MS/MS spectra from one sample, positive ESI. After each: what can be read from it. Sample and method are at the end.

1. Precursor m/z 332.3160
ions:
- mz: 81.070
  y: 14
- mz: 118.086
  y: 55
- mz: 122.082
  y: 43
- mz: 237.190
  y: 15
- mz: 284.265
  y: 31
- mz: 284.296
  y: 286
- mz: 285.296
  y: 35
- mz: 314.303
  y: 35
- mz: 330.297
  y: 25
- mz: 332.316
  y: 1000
The ion is C19H42NO3+. This scan alone may not settle the call. Confidence 0.91. Eluted at 6.8 min.

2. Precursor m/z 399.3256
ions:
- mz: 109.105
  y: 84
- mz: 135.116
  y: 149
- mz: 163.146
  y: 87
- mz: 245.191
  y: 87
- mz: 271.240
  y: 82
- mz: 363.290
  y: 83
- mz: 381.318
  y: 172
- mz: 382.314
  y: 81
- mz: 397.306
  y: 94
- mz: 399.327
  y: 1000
Assigned ions: 381.318 C27H41O+, 271.240 C20H31+, 245.191 C17H25O+, 135.116 C10H15+. The ion is C27H43O2+. Eluted at 6.9 min.

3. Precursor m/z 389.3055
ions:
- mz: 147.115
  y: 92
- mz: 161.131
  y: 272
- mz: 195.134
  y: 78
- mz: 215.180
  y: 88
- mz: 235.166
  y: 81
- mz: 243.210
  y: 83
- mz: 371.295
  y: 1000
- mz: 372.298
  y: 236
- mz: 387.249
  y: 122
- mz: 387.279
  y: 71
Neutral losses: H2O to 371.295. Fragments: 371.295 C25H39O2+, 215.180 C16H23+, 161.131 C12H17+. Ion C25H41O3+, likely [M+H]+ of C25H40O3; structure open. Confidence 0.75. Eluted at 6.9 min.

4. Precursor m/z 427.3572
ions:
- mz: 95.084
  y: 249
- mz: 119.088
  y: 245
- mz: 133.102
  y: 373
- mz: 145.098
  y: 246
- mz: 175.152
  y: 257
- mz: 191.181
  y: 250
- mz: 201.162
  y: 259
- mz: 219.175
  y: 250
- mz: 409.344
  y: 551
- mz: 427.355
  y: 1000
Main product ions: 409.344 C29H45O+, 133.102 C10H13+. The ion is C29H47O2+. Eluted at 6.8 min.

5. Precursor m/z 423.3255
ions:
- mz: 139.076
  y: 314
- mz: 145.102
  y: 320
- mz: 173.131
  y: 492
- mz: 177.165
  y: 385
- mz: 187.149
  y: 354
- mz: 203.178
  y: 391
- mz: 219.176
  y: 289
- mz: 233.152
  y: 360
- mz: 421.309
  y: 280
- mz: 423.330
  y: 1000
Fragments with one fitting formula: 145.102 C11H13+. No formula scored well. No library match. Eluted at 6.8 min.

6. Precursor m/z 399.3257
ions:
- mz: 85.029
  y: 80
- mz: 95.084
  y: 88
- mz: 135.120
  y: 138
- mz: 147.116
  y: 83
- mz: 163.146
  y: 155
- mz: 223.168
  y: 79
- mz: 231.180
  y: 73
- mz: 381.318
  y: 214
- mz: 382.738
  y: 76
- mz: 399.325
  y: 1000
Assigned ions: 381.318 C27H41O+, 147.116 C11H15+. The ion is C27H43O2+. Eluted at 7.0 min.

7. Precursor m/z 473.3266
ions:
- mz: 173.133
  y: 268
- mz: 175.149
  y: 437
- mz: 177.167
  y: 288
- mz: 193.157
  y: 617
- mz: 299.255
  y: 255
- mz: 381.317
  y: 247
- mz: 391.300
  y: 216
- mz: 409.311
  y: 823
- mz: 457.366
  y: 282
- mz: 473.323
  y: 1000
Neutral losses: CH2O2 + H2O to 409.311. Fragments: 409.311 C28H41O2+, 175.149 C13H19+. Ion C29H45O5+, likely [M+H]+ of C29H44O5; structure open. Confidence 0.84. Eluted at 7.0 min.

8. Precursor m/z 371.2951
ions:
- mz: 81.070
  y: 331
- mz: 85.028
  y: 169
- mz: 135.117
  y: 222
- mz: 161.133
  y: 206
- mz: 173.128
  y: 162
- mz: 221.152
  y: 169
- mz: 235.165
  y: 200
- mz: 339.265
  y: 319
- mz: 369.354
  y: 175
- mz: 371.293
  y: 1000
Fragment formulas: 161.133 C12H17+, 135.117 C10H15+, 85.028 C4H5O2+, 81.070 C6H9+. Tentative composition C25H39O2+. Eluted at 6.9 min.

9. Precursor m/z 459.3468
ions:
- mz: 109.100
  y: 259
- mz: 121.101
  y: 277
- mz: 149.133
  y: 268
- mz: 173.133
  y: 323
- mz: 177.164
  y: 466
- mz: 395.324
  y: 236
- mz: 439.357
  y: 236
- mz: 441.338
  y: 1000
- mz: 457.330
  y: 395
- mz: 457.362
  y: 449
Neutral losses: H2O to 441.338. Assigned ions: 441.338 C29H45O3+, 177.164 C13H21+, 173.133 C13H17+, 121.101 C9H13+. Ion C29H47O4+, likely [M+H]+ of C29H46O4; structure open. Confidence 0.85. Eluted at 6.7 min.

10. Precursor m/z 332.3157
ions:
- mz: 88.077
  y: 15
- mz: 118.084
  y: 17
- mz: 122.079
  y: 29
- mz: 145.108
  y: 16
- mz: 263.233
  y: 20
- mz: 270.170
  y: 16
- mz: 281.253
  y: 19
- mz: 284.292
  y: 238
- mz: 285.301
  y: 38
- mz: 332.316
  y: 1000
Tentative composition C19H42NO3+. Eluted at 6.8 min.

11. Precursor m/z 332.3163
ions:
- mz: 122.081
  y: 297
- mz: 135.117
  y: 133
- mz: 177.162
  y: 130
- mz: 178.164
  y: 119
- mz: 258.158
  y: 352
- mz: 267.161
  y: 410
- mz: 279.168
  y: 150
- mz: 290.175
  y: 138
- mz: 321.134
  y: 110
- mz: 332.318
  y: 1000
Tentative composition C19H42NO3+. This scan alone may not settle the call. Eluted at 6.7 min.

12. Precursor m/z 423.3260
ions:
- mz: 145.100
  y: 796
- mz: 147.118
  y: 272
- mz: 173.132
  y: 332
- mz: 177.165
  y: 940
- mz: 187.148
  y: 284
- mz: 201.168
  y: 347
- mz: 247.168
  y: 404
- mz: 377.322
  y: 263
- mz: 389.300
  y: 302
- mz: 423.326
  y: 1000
Neutral losses: CH2O2 to 377.322. Fragments: 377.322 C28H41+, 247.168 C16H23O2+, 187.148 C14H19+, 177.165 C13H21+, 173.132 C13H17+, 147.118 C11H15+. Tentative composition C29H43O2+. Eluted at 6.7 min.

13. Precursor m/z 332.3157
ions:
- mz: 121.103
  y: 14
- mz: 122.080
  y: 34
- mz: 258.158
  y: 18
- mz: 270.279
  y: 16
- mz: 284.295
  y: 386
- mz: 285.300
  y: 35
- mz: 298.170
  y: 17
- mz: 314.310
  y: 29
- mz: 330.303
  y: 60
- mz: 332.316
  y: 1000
The ion is C19H42NO3+. This scan alone may not settle the call. Confidence 0.91. Eluted at 6.9 min.

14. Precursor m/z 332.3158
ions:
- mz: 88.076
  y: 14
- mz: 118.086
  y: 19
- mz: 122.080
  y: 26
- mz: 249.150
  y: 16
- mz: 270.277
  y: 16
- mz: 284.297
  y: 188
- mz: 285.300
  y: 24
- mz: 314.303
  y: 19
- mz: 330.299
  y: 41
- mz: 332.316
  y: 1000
The ion is C19H42NO3+. This scan alone may not settle the call. Confidence 0.91. Eluted at 6.8 min.

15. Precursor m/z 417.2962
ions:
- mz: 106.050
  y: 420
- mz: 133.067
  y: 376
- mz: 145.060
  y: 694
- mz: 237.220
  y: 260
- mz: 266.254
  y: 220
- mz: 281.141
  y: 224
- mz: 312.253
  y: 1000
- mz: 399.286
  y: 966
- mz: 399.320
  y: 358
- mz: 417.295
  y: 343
Neutral losses: H2O to 399.286. Main product ions: 399.286 C21H39N2O5+, 312.253 C18H34NO3+, 145.060 C5H9N2O3+. Tentative composition C21H41N2O6+. Confidence 0.83. Eluted at 6.9 min.

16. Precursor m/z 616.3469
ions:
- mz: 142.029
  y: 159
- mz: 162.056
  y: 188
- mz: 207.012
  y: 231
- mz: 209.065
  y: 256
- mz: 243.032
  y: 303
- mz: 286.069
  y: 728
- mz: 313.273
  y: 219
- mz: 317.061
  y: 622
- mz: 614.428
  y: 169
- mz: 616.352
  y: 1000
No formula scored well. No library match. Eluted at 7.1 min.

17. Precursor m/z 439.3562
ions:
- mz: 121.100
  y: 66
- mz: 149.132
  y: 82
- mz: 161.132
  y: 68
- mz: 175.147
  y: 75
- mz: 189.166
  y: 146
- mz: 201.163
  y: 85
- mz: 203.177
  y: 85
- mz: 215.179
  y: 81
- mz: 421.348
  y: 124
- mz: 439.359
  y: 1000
Peaks explained: 421.348 C30H45O+, 215.179 C16H23+, 201.163 C15H21+, 149.132 C11H17+. The ion is C30H47O2+. Confidence 0.99. Eluted at 7.0 min.

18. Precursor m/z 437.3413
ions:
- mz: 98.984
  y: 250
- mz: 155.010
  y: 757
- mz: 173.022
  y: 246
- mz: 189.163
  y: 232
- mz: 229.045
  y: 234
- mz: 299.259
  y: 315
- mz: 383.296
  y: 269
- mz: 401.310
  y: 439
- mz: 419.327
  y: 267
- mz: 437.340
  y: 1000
Fragment formulas: 383.296 C26H39O2+, 189.163 C14H21+. The ion is C30H45O2+. Eluted at 6.8 min.

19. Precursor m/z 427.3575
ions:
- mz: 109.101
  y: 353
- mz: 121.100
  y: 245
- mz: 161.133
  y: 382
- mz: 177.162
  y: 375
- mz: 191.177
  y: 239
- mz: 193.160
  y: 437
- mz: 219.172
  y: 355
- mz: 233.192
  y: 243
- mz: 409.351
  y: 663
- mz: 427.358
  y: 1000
Main product ions: 233.192 C16H25O+, 193.160 C13H21O+, 161.133 C12H17+, 109.101 C8H13+. The ion is C29H47O2+. Eluted at 6.8 min.

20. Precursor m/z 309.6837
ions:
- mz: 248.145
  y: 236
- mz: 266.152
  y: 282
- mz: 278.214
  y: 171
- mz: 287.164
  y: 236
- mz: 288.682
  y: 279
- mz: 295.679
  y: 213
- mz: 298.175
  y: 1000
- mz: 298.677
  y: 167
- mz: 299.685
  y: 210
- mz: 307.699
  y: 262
No formula scored well. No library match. Eluted at 6.9 min.

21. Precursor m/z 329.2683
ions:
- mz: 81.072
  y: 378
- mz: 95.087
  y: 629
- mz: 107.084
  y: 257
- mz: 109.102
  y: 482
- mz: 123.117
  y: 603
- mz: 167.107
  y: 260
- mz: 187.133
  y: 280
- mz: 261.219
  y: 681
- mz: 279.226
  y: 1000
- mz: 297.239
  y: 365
The ion is C19H37O4+. This scan alone may not settle the call. Eluted at 7.0 min.

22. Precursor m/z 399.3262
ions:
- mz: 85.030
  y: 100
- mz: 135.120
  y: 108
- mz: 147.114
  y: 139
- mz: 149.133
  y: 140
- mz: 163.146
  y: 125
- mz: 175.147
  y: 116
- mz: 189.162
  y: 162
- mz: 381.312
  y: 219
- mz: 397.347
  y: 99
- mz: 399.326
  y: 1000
Assigned ions: 381.312 C27H41O+, 189.162 C14H21+, 149.133 C11H17+. The ion is C27H43O2+. Eluted at 7.0 min.

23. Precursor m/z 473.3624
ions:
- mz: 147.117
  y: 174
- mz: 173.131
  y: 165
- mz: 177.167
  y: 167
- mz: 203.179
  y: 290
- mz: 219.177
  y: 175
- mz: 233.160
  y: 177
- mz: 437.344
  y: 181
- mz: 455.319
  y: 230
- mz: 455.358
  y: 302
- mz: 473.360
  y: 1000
Neutral losses: 2 H2O to 437.344. Fragment formulas: 437.344 C30H45O2+, 203.179 C15H23+, 147.117 C11H15+. The ion is C30H49O4+. Eluted at 6.7 min.

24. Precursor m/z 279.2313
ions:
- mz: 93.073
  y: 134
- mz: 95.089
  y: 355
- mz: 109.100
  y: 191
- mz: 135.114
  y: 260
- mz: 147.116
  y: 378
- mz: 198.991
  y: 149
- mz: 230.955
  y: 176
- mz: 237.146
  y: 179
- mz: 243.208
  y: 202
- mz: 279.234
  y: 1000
The ion is C18H31O2+. Eluted at 7.1 min.

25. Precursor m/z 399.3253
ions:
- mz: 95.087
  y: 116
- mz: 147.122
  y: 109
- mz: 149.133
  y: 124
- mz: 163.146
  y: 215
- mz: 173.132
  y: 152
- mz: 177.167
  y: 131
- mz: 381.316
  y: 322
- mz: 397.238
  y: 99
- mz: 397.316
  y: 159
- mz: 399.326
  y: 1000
Neutral losses: H2O to 381.316. Main product ions: 381.316 C27H41O+, 173.132 C13H17+, 149.133 C11H17+. The ion is C27H43O2+. Eluted at 7.0 min.

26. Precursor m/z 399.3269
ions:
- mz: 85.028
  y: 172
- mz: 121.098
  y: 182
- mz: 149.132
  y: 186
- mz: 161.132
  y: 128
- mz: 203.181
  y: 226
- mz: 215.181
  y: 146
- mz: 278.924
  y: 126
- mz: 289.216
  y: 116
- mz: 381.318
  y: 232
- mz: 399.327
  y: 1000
Neutral losses: H2O to 381.318. Fragment formulas: 381.318 C27H41O+, 215.181 C16H23+, 149.132 C11H17+, 85.028 C4H5O2+. The ion is C27H43O2+. Eluted at 7.1 min.

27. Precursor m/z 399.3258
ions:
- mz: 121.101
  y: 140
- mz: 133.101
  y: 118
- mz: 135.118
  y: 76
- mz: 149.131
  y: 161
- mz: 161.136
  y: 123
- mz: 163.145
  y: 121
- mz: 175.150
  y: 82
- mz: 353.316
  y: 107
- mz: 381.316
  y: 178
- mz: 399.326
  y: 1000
Neutral losses: H2O to 381.316. Peaks explained: 381.316 C27H41O+, 135.118 C10H15+, 133.101 C10H13+, 121.101 C9H13+. The ion is C27H43O2+. Eluted at 7.0 min.

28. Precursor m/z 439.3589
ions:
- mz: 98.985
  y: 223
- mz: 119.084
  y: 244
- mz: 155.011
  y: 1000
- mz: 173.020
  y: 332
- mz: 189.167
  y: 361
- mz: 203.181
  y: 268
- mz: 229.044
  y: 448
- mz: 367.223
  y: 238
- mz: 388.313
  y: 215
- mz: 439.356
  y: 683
Peaks explained: 203.181 C15H23+, 119.084 C9H11+. Tentative composition C30H47O2+. Much of the strong signal is not assigned to this ion. Eluted at 6.9 min.

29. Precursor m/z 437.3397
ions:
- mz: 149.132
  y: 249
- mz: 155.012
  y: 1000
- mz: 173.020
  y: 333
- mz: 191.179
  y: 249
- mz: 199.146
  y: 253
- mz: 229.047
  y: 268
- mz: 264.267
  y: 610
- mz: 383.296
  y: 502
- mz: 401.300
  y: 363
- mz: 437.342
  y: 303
Tentative composition C30H45O2+. This scan alone may not settle the call. Eluted at 6.8 min.

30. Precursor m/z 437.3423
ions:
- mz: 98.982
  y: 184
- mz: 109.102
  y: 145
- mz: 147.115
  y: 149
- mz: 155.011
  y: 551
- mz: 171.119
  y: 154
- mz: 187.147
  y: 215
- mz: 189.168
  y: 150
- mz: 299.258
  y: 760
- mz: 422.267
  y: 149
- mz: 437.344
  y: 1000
Assigned ions: 187.147 C14H19+, 109.102 C8H13+. Tentative composition C30H45O2+. Much of the strong signal is not assigned to this ion. Eluted at 6.8 min.

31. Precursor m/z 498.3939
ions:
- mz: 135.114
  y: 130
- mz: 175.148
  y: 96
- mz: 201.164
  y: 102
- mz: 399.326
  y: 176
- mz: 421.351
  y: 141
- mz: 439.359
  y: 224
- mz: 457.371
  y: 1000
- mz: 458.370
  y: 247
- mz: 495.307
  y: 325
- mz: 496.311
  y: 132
Assigned ions: 457.371 C30H49O3+, 439.359 C30H47O2+, 399.326 C27H43O2+. Tentative composition C32H52NO3+. Confidence 0.51. Eluted at 7.0 min.

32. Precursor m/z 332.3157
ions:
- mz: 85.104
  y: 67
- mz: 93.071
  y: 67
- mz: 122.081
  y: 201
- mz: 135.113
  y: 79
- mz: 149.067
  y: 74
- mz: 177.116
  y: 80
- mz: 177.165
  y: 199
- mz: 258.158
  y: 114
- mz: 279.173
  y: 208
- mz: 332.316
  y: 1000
Tentative composition C19H42NO3+. This scan alone may not settle the call. Eluted at 6.7 min.

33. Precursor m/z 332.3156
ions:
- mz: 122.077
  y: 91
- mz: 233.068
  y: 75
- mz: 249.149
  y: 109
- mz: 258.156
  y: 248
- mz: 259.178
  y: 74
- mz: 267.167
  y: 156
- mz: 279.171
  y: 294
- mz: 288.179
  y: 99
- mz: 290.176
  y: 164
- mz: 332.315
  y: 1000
Tentative composition C19H42NO3+. This scan alone may not settle the call. Eluted at 6.7 min.

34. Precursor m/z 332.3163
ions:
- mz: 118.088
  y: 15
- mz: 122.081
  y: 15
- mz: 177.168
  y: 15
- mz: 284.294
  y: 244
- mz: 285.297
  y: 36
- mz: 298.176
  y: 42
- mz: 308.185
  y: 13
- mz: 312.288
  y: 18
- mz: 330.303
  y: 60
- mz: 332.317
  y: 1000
Tentative composition C19H42NO3+. Confidence 0.82. Eluted at 6.9 min.

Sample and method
Organism or sample type: Mus musculus
Instrument: maXis
Sample: material: cecum
Project: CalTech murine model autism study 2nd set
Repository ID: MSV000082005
